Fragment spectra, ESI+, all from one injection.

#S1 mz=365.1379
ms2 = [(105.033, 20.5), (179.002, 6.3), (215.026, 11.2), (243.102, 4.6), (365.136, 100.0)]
[M+Na]+ of C20H22O5; a weak lead is Di(propylene glycol) dibenzoate, CC(COCC(C)OC(=O)c1ccccc1)OC(=O)c1ccccc1 or something close to it. A better scan would help confirm this. Retention time: 454 s.
Possible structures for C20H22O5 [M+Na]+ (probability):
  Di(propylene glycol) dibenzoate, CC(COCC(C)OC(=O)c1ccccc1)OC(=O)c1ccccc1: 0.10
  3-(3-benzoyloxypropoxy)propyl benzoate, O=C(OCCCOCCCOC(=O)c1ccccc1)c1ccccc1: 0.05
  2-(2-benzoyloxypropoxy)propyl benzoate, CC(COC(=O)c1ccccc1)OCC(C)OC(=O)c1ccccc1: 0.04
  [2-(benzoyloxymethyl)-2-(hydroxymethyl)butyl] benzoate, CCC(CO)(COC(=O)c1ccccc1)COC(=O)c1ccccc1: 0.03
  not listed: 0.78

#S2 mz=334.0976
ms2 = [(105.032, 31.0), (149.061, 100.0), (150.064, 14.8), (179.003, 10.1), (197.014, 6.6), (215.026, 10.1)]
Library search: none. No confident formula. Retention time: 460 s.

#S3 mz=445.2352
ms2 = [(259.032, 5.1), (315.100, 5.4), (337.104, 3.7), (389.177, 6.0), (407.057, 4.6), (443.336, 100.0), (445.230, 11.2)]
Composition C20H39NaO7P+; not identified further. This ion alone may not settle the call. Much of the strong signal is not assigned to this ion. Retention time: 449 s.

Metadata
Instrument: maXis
Study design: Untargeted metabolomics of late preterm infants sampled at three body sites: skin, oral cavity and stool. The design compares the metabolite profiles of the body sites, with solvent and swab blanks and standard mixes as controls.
Sample: run type: blank; method: C18 RP-UPLC maXis Impact positive mode
Tags: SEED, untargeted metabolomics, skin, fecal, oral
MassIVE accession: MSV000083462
